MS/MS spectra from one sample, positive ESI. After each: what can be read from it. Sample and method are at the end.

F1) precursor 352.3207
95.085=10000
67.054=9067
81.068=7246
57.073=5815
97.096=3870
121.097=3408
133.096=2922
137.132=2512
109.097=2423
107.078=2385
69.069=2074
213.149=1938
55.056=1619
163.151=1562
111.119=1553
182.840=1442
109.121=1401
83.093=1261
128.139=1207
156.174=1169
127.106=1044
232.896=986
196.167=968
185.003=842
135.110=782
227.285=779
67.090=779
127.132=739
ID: Composition C22H42NO2+; not identified further. Some main peaks are unassigned, so the spectrum may be mixed. RT 2.1 min.

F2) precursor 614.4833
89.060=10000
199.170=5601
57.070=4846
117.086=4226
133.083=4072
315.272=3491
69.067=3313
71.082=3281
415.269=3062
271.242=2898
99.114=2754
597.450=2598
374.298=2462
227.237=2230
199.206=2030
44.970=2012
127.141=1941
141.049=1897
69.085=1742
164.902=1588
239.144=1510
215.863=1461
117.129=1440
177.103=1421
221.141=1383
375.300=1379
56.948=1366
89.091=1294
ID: Likely formula C31H64O10 ([M+NH4]+, ion C31H68NO10+). RT 2.1 min.

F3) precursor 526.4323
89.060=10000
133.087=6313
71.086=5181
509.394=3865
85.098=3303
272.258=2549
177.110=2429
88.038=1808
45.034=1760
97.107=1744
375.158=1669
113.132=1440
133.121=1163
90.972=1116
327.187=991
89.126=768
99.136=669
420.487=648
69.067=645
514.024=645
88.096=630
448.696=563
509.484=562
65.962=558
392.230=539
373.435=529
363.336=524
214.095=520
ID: Tentative composition C27H60NO8+. Likely class: Organooxygen compounds. Estimated probability 0.75. RT 2.1 min.

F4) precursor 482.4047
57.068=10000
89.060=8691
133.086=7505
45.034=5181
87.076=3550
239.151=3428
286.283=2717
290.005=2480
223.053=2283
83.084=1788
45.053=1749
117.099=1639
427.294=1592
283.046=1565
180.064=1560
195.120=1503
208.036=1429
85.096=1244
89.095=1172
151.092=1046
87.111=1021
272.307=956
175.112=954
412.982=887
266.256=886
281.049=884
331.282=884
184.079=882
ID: Fragments with one fitting formula: 133.086 C6H13O3+, 89.095 C5H13O+, 45.034 C2H5O+. RT 2.1 min.

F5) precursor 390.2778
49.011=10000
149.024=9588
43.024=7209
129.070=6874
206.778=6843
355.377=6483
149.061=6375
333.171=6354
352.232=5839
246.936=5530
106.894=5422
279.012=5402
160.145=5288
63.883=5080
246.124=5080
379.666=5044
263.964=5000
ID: Tentative composition C22H41KNO2+. This ion alone may not settle the call. Some main peaks are unassigned, so the spectrum may be mixed. RT 2.2 min.

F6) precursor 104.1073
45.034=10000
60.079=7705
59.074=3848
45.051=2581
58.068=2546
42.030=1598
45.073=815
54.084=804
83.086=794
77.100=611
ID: Tentative composition C5H14NO+. This scan alone may not settle the call. Some main peaks are unassigned, so the spectrum may be mixed. RT 2.2 min.

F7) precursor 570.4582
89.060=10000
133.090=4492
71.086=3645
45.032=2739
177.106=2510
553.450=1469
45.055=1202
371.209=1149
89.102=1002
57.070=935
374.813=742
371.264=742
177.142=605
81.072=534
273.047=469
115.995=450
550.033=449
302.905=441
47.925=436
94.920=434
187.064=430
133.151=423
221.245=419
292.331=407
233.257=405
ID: Likely formula C29H60O9 ([M+NH4]+, ion C29H64NO9+). RT 2.3 min.

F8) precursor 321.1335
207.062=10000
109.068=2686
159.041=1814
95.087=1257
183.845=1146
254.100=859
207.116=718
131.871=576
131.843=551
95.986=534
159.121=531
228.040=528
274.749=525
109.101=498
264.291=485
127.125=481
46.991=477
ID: Composition C17H21O6+; not identified further. Some main peaks are unassigned, so the spectrum may be mixed. RT 2.3 min.

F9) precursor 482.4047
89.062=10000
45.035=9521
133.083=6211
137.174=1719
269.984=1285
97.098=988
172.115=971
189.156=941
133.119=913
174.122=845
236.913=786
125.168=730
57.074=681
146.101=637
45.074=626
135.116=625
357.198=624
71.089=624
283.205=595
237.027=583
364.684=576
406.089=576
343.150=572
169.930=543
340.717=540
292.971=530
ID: Fragments with one fitting formula: 174.122 C7H16N3O2+, 135.116 C10H15+. RT 2.3 min.

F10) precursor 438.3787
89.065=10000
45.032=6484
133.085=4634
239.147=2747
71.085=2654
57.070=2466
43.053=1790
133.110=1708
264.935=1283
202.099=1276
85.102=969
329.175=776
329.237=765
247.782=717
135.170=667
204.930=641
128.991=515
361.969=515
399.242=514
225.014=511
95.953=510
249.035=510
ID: Tentative composition C23H52NO6+. Some main peaks are unassigned, so the spectrum may be mixed. RT 2.3 min.

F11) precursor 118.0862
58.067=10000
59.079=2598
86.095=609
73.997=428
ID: Composition C5H12NO2+; not identified further. Some main peaks are unassigned, so the spectrum may be mixed. RT 2.3 min.

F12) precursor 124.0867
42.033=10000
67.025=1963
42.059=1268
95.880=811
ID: Likely formula C6H9N3 ([M+H]+, ion C6H10N3+). Estimated probability 0.83. RT 2.3 min.
Ranked candidates for C6H9N3 [M+H]+: 3,3'-Iminobispropanenitrile, N#CCCNCCC#N, p=34%; 2-amino-4,6-dimethylpyrimidine, Cc1cc(C)nc(N)n1, p=5%; Ampyzine, CN(C)c1cnccn1, p=3%; none of these, p=58%

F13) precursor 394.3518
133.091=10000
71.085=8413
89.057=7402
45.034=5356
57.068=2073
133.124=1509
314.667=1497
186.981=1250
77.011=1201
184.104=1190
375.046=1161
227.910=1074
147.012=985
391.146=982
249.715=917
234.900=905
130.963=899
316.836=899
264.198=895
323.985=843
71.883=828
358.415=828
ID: Fragments with one fitting formula: 71.085 C5H11+, 45.034 C2H5O+. RT 2.3 min.

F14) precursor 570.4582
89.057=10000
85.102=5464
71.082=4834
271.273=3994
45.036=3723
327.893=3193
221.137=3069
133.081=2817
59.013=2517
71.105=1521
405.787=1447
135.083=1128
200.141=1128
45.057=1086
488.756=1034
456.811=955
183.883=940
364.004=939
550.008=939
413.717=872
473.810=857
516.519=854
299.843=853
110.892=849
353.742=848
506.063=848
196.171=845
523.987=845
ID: Likely formula C29H60O9 ([M+NH4]+, ion C29H64NO9+). Some main peaks are unassigned, so the spectrum may be mixed. RT 2.4 min.

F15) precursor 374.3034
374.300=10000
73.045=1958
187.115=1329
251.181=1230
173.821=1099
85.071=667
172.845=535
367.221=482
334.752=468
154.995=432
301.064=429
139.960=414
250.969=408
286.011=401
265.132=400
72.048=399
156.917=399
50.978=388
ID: Composition C22H41NNaO2+; not identified further. This ion alone may not settle the call. RT 2.5 min.

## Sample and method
Preparation in this study: Urine frozen at -80 C; analysed by Q-TOF LC-MS/MS in positive mode; pooled group samples injected at two volumes.
Run type: pooled QC
Method: Q-TOF LC-MS/MS positive mode
Dataset: Metabolomics Workbench ST000329 - GNPS - Minimal change disease and focal segmental sclerosis in urine
